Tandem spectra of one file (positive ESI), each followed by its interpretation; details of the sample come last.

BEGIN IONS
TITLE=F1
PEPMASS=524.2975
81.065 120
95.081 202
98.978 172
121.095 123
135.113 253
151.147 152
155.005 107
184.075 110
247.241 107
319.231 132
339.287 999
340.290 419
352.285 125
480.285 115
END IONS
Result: Ion C24H47NO9P+, likely [M+H]+ of C24H46NO9P; structure open. RT 400 s.
Peak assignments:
  352.285: C21H38NO3+ loss of C3H9O6P
  339.287: C21H39O3+ loss of C3H8NO6P
  247.241: C18H31+
  151.147: C11H19+

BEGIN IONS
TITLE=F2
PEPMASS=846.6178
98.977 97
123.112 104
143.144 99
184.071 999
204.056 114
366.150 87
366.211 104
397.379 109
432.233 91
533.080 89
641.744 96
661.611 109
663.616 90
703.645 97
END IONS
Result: Probably PS 40:1, C46H88NO10P, as [M+H]+. RT 463 s.
Peak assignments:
  703.645: C42H87O7+ loss of C4H2NO3P
  661.611: C43H81O4+ loss of C3H8NO6P
  397.379: C29H49+

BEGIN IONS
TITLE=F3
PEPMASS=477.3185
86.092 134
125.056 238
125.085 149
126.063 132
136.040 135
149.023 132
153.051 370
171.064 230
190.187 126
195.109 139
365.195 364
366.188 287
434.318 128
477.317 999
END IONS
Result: Tentative composition C26H46NaO6+. This scan alone may not settle the call. RT 580 s.

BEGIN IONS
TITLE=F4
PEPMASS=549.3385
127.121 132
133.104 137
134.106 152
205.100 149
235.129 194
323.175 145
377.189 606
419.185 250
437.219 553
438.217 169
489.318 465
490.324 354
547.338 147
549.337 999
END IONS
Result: The ion is C29H50NaO8+. This scan alone may not settle the call. Some main peaks are unassigned, so the spectrum may be mixed. RT 534 s.

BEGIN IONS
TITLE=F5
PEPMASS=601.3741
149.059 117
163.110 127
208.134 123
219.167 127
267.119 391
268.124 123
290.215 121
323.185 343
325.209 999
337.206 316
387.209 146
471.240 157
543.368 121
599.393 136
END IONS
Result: Tentative composition C35H53O8+. This scan alone may not settle the call. Some main peaks are unassigned, so the spectrum may be mixed. RT 511 s.

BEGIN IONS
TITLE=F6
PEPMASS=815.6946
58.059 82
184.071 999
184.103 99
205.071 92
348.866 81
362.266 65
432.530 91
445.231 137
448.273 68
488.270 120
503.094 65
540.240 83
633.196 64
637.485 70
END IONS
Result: Probably SM 42:1;O2, C47H95N2O6P, as [M+H]+. RT 395 s.

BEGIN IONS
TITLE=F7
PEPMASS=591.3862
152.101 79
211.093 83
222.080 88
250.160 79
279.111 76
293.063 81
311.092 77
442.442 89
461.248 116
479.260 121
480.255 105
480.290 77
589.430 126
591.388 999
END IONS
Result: Tentative composition C34H55O8+. This scan alone may not settle the call. RT 579 s.

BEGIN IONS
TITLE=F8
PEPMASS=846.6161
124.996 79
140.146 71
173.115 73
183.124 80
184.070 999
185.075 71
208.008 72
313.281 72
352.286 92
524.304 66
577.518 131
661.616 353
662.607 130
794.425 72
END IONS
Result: Tentative composition C46H89NO10P+. This scan alone may not settle the call. RT 563 s.

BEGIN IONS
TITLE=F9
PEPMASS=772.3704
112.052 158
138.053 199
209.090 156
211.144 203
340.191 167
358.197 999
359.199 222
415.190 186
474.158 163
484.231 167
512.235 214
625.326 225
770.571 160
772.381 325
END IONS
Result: Ion C33H54N7O14+, likely [M+H]+ of C33H53N7O14; structure open. This scan alone may not settle the call. RT 192 s.
Peak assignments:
  211.144: C11H19N2O2+

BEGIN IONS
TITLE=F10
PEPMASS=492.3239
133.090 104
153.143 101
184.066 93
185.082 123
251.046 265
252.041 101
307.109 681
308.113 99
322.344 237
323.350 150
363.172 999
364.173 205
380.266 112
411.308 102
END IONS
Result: Tentative composition C28H47NO4P+. Another ion of the same compound would help confirm this. RT 500 s.
Peak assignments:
  363.172: C20H28O4P+ loss of C8H19N
  322.344: C22H44N+ loss of C6H3O4P
  307.109: C16H20O4P+ loss of C12H27N
  252.041: C11H11NO4P+
  251.046: C12H12O4P+

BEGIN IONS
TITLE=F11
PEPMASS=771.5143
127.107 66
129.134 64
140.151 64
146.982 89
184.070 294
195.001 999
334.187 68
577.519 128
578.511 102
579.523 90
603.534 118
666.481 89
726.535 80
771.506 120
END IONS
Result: Ion C40H77NaO10P+, likely [M+Na]+ of C40H77O10P; structure open. Likely class: Glycerophospholipids. RT 494 s.
Peak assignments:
  771.506: C40H77NaO10P+ precursor
  195.001: C3H9NaO6P+
  146.982: C2H5NaO4P+

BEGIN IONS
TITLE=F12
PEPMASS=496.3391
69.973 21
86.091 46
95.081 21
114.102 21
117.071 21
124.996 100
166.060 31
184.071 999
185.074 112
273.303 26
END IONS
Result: The ion is C24H51NO7P+. This scan alone may not settle the call. RT 398 s.

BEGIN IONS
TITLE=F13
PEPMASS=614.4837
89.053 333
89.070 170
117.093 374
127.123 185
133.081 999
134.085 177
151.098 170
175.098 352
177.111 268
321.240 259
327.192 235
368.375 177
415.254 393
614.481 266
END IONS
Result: Tentative composition C31H68NO10+. This scan alone may not settle the call. Some main peaks are unassigned, so the spectrum may be mixed. RT 469 s.

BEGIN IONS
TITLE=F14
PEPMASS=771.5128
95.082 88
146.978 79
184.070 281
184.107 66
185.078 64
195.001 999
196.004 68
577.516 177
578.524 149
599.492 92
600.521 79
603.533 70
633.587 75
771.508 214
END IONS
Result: Ion C40H77NaO10P+, likely [M+Na]+ of C40H77O10P; structure open. Likely class: Glycerophospholipids. RT 524 s.
Peak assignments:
  771.508: C40H77NaO10P+ precursor
  195.001: C3H9NaO6P+
  185.078: C7H14NaO4+

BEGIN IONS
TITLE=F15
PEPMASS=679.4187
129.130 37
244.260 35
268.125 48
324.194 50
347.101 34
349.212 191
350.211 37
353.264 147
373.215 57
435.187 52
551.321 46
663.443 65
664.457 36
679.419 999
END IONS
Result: Tentatively CC(C)(C)c1cc(CCC(=O)OCC(CO)(CO)COC(=O)CCc2cc(C(C)(C)C)c(O)c(C(C)(C)C)c2)cc(C(C)(C)C)c1O (C39H60O8, [M+Na]+). Another ion of the same compound would help confirm this. RT 509 s.
Peak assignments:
  679.419: C39H60NaO8+ precursor
  353.264: C19H38NaO4+
  349.212: C22H30NaO2+

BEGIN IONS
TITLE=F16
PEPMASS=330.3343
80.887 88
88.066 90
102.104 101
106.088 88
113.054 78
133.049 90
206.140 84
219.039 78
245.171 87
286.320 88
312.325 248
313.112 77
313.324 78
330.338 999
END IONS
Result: The ion is C20H44NO2+. This scan alone may not settle the call. RT 416 s.

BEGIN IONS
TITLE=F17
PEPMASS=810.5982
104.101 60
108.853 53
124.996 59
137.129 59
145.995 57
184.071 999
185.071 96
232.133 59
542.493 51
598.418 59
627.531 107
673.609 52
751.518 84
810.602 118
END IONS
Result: Ion C46H85NO8P+, likely [M+H]+ of C46H84NO8P; structure open. Likely class: Glycerophospholipids. RT 488 s.
Peak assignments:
  810.602: C46H85NO8P+ precursor
  673.609: C44H81O4+ loss of C2H4NO4P
  627.531: C41H71O4+ loss of C5H14NO4P
  598.418: C33H61NO6P+
  542.493: C36H64NO2+
  232.133: C14H18NO2+

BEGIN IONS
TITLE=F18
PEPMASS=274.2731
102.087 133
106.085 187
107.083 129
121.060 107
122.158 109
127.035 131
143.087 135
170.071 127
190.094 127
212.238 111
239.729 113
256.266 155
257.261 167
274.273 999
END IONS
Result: Tentative composition C16H36NO2+. RT 335 s.

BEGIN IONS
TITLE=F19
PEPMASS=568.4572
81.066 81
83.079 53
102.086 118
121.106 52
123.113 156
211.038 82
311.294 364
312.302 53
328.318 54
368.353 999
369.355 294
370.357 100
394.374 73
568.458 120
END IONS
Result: Tentative composition C33H62NO6+. This scan alone may not settle the call. RT 508 s.
Peak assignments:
  568.458: C33H62NO6+ precursor
  368.353: C23H46NO2+
  328.318: C20H42NO2+
  311.294: C20H39O2+

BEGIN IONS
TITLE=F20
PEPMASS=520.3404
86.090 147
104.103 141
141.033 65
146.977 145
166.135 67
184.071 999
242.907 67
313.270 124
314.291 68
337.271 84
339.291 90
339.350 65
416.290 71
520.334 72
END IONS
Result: The ion is C26H51NO7P+. RT 397 s.

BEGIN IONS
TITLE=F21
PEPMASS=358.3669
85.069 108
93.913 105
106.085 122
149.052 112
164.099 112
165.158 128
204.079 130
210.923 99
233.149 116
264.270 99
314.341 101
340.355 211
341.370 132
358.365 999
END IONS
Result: Tentative composition C22H48NO2+. RT 460 s.

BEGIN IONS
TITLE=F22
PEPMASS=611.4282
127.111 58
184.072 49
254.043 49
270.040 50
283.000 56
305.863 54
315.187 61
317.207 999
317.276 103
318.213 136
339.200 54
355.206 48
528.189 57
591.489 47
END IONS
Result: Tentative composition C36H60NaO6+. This scan alone may not settle the call. RT 436 s.
Peak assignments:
  355.206: C17H32NaO6+
  317.207: C18H30NaO3+
  127.111: C8H15O+

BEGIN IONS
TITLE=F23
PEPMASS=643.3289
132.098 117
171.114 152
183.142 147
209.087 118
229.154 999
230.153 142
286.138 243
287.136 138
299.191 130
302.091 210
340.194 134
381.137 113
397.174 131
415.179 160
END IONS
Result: Ion C28H47N6O11+, likely [M+H]+ of C28H46N6O11; structure open. Likely class: Polypeptides. This scan alone may not settle the call. RT 200 s.
Peak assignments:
  299.191: C10H27N4O6+
  286.138: C12H20N3O5+
  230.153: C15H20NO+
  229.154: C11H21N2O3+
  209.087: C5H13N4O5+

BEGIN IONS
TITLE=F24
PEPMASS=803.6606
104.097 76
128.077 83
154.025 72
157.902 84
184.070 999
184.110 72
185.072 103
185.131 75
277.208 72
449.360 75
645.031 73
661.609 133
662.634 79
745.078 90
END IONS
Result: Tentative composition C45H92N2O7P+. RT 459 s.

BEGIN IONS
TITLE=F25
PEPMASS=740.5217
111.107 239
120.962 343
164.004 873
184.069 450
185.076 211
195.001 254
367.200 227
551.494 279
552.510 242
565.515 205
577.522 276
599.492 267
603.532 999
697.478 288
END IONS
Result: Tentative composition C39H76NNaO8P+. RT 526 s.
Peak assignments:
  697.478: C37H71NaO8P+ loss of C2H5N
  603.532: C37H72NaO4+ loss of C2H4NO4P
  577.522: C37H69O4+ loss of C2H7NNaO4P
  195.001: C3H9NaO6P+
  185.076: C7H14NaO4+

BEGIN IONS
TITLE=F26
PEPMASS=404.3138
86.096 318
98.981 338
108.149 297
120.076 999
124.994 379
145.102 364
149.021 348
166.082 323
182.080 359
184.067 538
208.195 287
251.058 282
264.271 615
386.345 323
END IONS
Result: Tentative composition C25H42NO3+. This scan alone may not settle the call. Some main peaks are unassigned, so the spectrum may be mixed. RT 529 s.

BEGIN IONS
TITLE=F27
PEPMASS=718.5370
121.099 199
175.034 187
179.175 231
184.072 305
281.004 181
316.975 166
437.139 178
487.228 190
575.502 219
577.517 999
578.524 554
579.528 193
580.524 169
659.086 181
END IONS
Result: The ion is C39H77NO8P+. RT 386 s.

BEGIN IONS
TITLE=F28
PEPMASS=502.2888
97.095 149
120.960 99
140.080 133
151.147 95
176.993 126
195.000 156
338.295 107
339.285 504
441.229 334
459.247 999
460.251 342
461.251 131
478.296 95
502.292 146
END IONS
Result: A weak lead: LPE 18:1, C23H46NO7P, [M+Na]+. RT 411 s.
Peak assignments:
  502.292: C23H46NNaO7P+ precursor
  459.247: C21H41NaO7P+ loss of C2H5N

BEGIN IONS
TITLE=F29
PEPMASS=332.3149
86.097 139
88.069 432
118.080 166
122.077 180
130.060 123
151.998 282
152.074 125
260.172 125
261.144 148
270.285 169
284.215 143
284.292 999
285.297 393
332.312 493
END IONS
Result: Tentative composition C19H42NO3+. Some main peaks are unassigned, so the spectrum may be mixed. RT 400 s.

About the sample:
Organism listed for the study: Homo sapiens
Instrument: maXis
Preparation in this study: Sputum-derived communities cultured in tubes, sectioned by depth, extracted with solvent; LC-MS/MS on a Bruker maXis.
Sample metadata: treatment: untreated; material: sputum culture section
Data set: 3D WinCF Tubes
